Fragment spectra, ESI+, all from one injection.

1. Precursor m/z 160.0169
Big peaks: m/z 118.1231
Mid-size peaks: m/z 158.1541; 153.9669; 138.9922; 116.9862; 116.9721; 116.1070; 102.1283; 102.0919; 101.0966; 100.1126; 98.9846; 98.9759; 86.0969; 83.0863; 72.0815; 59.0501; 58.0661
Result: No formula scored well. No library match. The spectrum may be mixed. Elutes at 3.7 min. Collision energy 30.

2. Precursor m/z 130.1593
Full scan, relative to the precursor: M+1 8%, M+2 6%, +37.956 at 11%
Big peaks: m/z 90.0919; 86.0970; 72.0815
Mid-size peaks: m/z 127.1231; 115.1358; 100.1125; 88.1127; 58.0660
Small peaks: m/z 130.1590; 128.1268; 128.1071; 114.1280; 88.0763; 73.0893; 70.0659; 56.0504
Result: The ion is C8H20N+. Elutes at 3.7 min. Collision energy 30.
Assigned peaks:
  58.0660 C3H8N+ loss of C5H12
  72.0815 C4H10N+ loss of C4H10
  86.0970 C5H12N+ loss of C3H8
  88.1127 C5H14N+ loss of C3H6
  100.1125 C6H14N+ loss of C2H6
  114.1280 C7H16N+ loss of CH4
  130.1590 C8H20N+ (precursor)
Ranked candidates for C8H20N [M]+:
  diethyl-methyl-propylazanium, CCC[N+](C)(CC)CC: 6%
  Tetraethylammonium, CC[N+](CC)(CC)CC: 4%
  something else: 90%

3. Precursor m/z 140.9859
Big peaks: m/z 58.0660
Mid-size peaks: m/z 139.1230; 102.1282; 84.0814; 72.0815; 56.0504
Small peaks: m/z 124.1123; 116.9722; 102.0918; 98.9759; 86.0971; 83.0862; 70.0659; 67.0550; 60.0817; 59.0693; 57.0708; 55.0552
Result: No formula scored well. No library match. The spectrum may be mixed. Elutes at 3.6 min. Collision energy 30.

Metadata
Sample origin: Homo sapiens
MS platform: Thermo Q Exactive Orbitrap
This injection: strain: mobilized peripheral blood CD34+ cells; material: cultured cells; group: mPB-CD34+; chromatography: Reversed phase; ACQUITY UPLC HSS T3 (150 x 2.1mm,1.8um)
Dataset: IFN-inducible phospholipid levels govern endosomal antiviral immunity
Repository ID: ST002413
